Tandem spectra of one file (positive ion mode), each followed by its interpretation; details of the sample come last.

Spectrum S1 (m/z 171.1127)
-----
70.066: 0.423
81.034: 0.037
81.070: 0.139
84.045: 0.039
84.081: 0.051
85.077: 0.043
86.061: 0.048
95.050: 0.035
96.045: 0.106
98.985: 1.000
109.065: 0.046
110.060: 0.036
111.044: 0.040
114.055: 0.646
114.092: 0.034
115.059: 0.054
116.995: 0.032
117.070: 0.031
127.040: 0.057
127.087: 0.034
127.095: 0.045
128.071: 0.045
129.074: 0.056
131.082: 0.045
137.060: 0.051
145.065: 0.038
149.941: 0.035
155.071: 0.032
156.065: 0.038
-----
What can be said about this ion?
Ion C8H15N2O2+, likely [M+H]+ of C8H14N2O2; structure open. tR 1.7 min.
Peak formulas, by exact mass: 70.066 C4H8N+; 81.070 C6H9+ loss of C2H6N2O2; 84.081 C5H10N+ loss of C3H5NO2; 85.077 C4H9N2+ loss of C4H6O2; 86.061 C4H8NO+ loss of C4H7NO; 96.045 C5H6NO+ loss of C3H9NO; 109.065 C7H9O+ loss of CH6N2O; 114.055 C5H8NO2+ loss of C3H7N; 128.071 C6H10NO2+ loss of C2H5N; 131.082 C5H11N2O2+ loss of C3H4

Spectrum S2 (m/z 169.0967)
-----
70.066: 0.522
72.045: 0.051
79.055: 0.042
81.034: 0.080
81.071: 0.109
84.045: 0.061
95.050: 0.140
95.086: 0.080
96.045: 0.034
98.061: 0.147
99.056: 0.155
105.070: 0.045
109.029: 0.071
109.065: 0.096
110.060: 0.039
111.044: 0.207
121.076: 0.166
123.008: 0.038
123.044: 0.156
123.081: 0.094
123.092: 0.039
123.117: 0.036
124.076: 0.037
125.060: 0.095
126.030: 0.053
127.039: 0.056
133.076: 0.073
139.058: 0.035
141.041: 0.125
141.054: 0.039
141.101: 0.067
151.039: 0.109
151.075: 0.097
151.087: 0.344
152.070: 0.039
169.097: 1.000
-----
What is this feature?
[M+H]+ of C8H12N2O2; best candidate, uncertain: Cyclo(-Ala-Pro), CC1N=C(O)C2CCCN2C1=O. tR 1.5 min.
Peak formulas, by exact mass: 70.066 C4H8N+ loss of C4H5NO2; 72.045 C3H6NO+ loss of C5H7NO; 79.055 C6H7+ loss of C2H6N2O2; 81.034 C5H5O+ loss of C3H8N2O; 81.071 C6H9+ loss of C2H4N2O2; 84.045 C4H6NO+ loss of C4H7NO; 95.050 C6H7O+ loss of C2H6N2O; 95.086 C7H11+ loss of CH2N2O2; 96.045 C5H6NO+ loss of C3H7NO; 98.061 C5H8NO+ loss of C3H5NO; 99.056 C4H7N2O+ loss of C4H6O; 109.029 C6H5O2+ loss of C2H8N2; 109.065 C7H9O+ loss of CH4N2O; 110.060 C6H8NO+ loss of C2H5NO; 111.044 C6H7O2+ loss of C2H6N2; 121.076 C7H9N2+ loss of CH4O2; 123.044 C7H7O2+ loss of CH6N2; 123.092 C7H11N2+ loss of CH2O2; 124.076 C7H10NO+ loss of CH3NO; 125.060 C7H9O2+ loss of CH4N2; 133.076 C8H9N2+ loss of 2 H2O; 151.087 C8H11N2O+ loss of H2O; 152.070 C8H10NO2+ loss of NH3; 169.097 C8H13N2O2+ (precursor)
Chance of each structure for C8H12N2O2 [M+H]+: Cyclo(-Ala-Pro), CC1N=C(O)C2CCCN2C1=O (59%); not listed (41%)

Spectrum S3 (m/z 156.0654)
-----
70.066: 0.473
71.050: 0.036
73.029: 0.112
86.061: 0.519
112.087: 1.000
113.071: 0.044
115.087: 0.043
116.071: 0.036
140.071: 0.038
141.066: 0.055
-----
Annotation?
The ion is C7H10NO3+. tR 1.7 min.
Peak formulas, by exact mass: 70.066 C4H8N+ loss of C3H2O3; 73.029 C3H5O2+ loss of C4H5NO; 86.061 C4H8NO+ loss of C3H2O2

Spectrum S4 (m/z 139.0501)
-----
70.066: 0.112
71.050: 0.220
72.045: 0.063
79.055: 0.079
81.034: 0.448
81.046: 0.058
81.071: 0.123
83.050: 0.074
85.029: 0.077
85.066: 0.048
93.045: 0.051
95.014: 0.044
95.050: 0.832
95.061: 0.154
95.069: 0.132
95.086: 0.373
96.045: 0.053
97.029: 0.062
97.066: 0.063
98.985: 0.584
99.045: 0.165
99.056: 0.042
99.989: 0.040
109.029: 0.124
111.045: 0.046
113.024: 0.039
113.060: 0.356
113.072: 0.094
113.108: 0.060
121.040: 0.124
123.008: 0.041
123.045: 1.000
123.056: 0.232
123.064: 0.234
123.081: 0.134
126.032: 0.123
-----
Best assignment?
Ion C6H7N2O2+, likely [M+H]+ of C6H6N2O2; structure open. Some main peaks are unassigned, so the spectrum may be mixed. tR 1.6 min.

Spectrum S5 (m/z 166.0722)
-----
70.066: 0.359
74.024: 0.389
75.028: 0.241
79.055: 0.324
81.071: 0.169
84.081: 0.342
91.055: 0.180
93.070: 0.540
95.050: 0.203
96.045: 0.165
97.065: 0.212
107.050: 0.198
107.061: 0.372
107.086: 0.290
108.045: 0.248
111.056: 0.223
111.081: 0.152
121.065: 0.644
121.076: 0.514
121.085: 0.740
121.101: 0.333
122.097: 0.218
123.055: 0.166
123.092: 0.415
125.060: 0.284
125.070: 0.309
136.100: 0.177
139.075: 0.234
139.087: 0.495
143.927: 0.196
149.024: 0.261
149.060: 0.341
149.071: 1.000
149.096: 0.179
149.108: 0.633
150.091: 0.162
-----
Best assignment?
Ion formula probably C6H8N5O+. A better scan would help confirm this. Some main peaks are unassigned, so the spectrum may be mixed. tR 1.7 min.

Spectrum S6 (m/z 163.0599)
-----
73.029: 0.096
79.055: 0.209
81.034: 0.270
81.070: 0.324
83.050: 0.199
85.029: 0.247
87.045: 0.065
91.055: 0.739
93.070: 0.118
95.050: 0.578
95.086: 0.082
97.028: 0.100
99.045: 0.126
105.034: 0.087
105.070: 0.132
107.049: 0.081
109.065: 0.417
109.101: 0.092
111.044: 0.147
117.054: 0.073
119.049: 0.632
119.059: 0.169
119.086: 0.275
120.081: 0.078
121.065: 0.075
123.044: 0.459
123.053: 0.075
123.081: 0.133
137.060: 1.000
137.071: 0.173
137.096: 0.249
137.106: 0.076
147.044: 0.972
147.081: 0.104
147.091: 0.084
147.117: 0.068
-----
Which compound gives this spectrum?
The ion is C6H11O5+. A better scan would help confirm this. Some main peaks are unassigned, so the spectrum may be mixed. tR 1.4 min.

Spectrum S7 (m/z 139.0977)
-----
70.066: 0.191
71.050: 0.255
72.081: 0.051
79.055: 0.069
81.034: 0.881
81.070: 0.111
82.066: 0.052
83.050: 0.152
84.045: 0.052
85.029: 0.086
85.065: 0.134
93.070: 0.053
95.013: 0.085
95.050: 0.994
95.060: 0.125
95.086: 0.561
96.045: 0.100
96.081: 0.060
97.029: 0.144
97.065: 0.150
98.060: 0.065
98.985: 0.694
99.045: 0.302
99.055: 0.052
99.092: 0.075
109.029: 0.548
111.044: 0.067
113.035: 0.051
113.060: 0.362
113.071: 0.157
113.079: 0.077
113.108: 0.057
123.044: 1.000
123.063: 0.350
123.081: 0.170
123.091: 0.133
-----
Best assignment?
Ion formula probably C6H11N4+. Some main peaks are unassigned, so the spectrum may be mixed. tR 1.4 min.

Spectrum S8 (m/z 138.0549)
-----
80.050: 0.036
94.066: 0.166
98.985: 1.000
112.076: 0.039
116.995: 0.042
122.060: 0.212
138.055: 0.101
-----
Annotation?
The ion is C7H8NO2+. Some main peaks are unassigned, so the spectrum may be mixed. tR 1.7 min.

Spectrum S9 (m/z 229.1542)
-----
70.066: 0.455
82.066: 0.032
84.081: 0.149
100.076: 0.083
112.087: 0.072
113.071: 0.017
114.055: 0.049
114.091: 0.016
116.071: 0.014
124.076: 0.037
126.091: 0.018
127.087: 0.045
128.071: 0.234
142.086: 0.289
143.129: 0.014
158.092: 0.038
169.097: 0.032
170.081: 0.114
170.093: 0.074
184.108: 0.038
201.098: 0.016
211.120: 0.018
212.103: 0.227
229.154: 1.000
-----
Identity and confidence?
Ion C11H21N2O3+, likely [M+H]+ of C11H20N2O3; structure open. A better scan would help confirm this. tR 1.7 min.
Peak formulas, by exact mass: 70.066 C4H8N+; 82.066 C5H8N+; 84.081 C5H10N+; 100.076 C5H10NO+; 114.055 C5H8NO2+; 124.076 C7H10NO+; 127.087 C6H11N2O+; 128.071 C6H10NO2+; 142.086 C7H12NO2+ loss of C4H9NO; 169.097 C8H13N2O2+ loss of C3H8O; 170.081 C8H12NO3+ loss of C3H9N; 229.154 C11H21N2O3+ (precursor)

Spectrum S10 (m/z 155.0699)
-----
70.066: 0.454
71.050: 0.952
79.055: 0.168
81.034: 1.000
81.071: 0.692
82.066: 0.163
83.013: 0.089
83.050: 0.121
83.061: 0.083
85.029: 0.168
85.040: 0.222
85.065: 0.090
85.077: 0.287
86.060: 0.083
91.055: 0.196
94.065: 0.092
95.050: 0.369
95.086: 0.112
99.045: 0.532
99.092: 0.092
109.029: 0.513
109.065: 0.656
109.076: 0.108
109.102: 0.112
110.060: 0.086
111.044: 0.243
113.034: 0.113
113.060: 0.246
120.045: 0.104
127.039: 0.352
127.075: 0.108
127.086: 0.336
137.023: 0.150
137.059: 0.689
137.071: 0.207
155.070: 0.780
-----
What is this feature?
Mass differences fit H2O to 137.059, CH2O2 to 109.065, C2H6O to 109.029, C2H2O3 to 81.071. Small ions: 127.039 C6H7O3+, 113.060 C6H9O2+, 113.034 C4H5N2O2+, 111.044 C6H7O2+, 110.060 C6H8NO+, 109.076 C6H9N2+, 109.065 C7H9O+, 109.029 C6H5O2+, 99.045 C5H7O2+, 95.086 C7H11+, 95.050 C6H7O+, 94.065 C6H8N+, 91.055 C7H7+, 86.060 C4H8NO+, 85.077 C4H9N2+, 85.065 C5H9O+, 85.040 C3H5N2O+, 85.029 C4H5O2+, 83.061 C4H7N2+, 83.050 C5H7O+, 83.013 C4H3O2+, 82.066 C5H8N+, 81.071 C6H9+, 81.034 C5H5O+. Possible markers: 91.055 (benzyl or tropylium). tR 1.4 min.

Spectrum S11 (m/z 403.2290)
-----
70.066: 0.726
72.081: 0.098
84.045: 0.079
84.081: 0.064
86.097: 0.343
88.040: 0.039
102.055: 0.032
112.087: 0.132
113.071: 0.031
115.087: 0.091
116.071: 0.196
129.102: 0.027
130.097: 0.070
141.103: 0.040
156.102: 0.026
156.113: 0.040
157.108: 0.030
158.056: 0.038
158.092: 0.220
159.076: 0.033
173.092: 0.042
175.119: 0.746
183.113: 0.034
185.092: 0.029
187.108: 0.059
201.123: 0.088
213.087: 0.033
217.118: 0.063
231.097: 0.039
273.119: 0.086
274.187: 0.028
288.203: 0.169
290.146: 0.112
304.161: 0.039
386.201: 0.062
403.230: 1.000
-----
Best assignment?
[M+H]+ of C16H30N6O6; a weak lead is aspartylleucylarginine, CC(C)CC(NC(=O)C(N)CC(=O)O)C(=O)NC(CCCN=C(N)N)C(=O)O or something close to it. Class: Polypeptides. tR 1.7 min.
Peak formulas, by exact mass: 70.066 C4H8N+; 72.081 C4H10N+; 84.045 C4H6NO+; 84.081 C5H10N+; 86.097 C5H12N+; 88.040 C3H6NO2+; 102.055 C4H8NO2+; 112.087 C5H10N3+; 113.071 C5H9N2O+; 115.087 C5H11N2O+; 116.071 C5H10NO2+; 130.097 C5H12N3O+; 141.103 C7H13N2O+; 156.113 C7H14N3O+; 157.108 C6H13N4O+; 158.056 C5H8N3O3+; 158.092 C6H12N3O2+; 159.076 C6H11N2O3+; 173.092 C7H13N2O3+; 175.119 C6H15N4O2+; 183.113 C9H15N2O2+; 187.108 C8H15N2O3+; 201.123 C9H17N2O3+; 213.087 C9H13N2O4+; 217.118 C9H17N2O4+; 231.097 C9H15N2O5+; 288.203 C12H26N5O3+; 290.146 C10H20N5O5+; 403.230 C16H31N6O6+ (precursor)
Chance of each structure for C16H30N6O6 [M+H]+: aspartylleucylarginine, CC(C)CC(NC(=O)C(N)CC(=O)O)C(=O)NC(CCCN=C(N)N)C(=O)O (29%); Asp-Ile-Arg, CCC(C)C(NC(=O)C(N)CC(=O)O)C(=O)NC(CCCN=C(N)N)C(=O)O (10%); not listed (61%)

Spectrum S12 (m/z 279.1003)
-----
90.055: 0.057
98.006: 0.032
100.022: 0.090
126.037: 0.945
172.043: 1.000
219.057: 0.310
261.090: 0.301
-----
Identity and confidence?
Mass differences fit H2O to 261.090. Ranked ion formulas (unconfirmed): C10H19N2O5S+, score 0.72. The first would be C10H18N2O5S as [M+H]+. Assuming C10H19N2O5S+: peaks explained: 261.090 C10H17N2O4S+, 172.043 C7H10NO2S+, 126.037 C6H8NS+, 100.022 C4H6NS+, 90.055 C3H8NO2+. tR 1.5 min.

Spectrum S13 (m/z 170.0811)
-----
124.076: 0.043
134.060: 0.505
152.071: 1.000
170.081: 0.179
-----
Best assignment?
[M+H]+ of C8H11NO3; probably pyridoxine, Cc1ncc(CO)c(CO)c1O or a near isomer. Class: Pyridines and derivatives. tR 1.7 min.
Peak formulas, by exact mass: 124.076 C7H10NO+ loss of CH2O2; 134.060 C8H8NO+ loss of 2 H2O; 152.071 C8H10NO2+ loss of H2O; 170.081 C8H12NO3+ (precursor)
Chance of each structure for C8H11NO3 [M+H]+: pyridoxine, Cc1ncc(CO)c(CO)c1O (45%); not listed (55%)

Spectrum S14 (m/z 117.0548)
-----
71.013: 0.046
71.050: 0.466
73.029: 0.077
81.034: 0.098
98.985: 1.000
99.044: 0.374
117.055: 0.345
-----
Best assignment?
Ion C5H9O3+, likely [M+H]+ of C5H8O3; structure open. tR 1.6 min.

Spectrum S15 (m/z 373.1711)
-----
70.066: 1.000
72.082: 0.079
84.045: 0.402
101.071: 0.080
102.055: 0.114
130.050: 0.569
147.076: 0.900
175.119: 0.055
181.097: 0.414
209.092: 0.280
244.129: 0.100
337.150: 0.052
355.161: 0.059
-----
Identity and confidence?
Small ions: 147.076 C5H11N2O3+, 130.050 C5H8NO3+, 102.055 C4H8NO2+, 101.071 C4H9N2O+, 84.045 C4H6NO+. Possible markers: 84.045 (glutamate or glutamine fragment). tR 1.6 min.

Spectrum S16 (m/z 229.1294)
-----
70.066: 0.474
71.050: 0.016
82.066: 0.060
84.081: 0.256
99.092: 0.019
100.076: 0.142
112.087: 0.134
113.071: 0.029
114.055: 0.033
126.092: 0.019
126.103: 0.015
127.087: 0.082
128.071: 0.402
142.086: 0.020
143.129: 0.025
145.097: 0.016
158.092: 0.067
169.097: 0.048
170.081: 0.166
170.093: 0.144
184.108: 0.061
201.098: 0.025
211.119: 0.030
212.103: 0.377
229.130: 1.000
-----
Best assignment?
Ion C9H17N4O3+, likely [M+H]+ of C9H16N4O3; structure open. Class: Carboxylic acids and derivatives. tR 1.7 min.
Peak formulas, by exact mass: 70.066 C4H8N+; 82.066 C5H8N+; 84.081 C5H10N+; 100.076 C5H10NO+; 112.087 C5H10N3+; 113.071 C5H9N2O+; 114.055 C5H8NO2+; 126.092 C7H12NO+; 127.087 C6H11N2O+; 128.071 C6H10NO2+; 142.086 C7H12NO2+ loss of C2H5N3O; 143.129 C6H15N4+ loss of C3H2O3; 158.092 C6H12N3O2+ loss of C3H5NO; 169.097 C8H13N2O2+ loss of CH4N2O; 170.081 C8H12NO3+ loss of CH5N3; 170.093 C7H12N3O2+ loss of C2H5NO; 184.108 C8H14N3O2+ loss of CH3NO; 201.098 C7H13N4O3+ loss of C2H4; 211.119 C9H15N4O2+ loss of H2O; 212.103 C9H14N3O3+ loss of NH3; 229.130 C9H17N4O3+ (precursor)

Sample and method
Sample origin: Streptomyces clavuligerus
MS platform: Q Exactive
Run details: genotype: wild type; medium: SY; extract: PBS
Data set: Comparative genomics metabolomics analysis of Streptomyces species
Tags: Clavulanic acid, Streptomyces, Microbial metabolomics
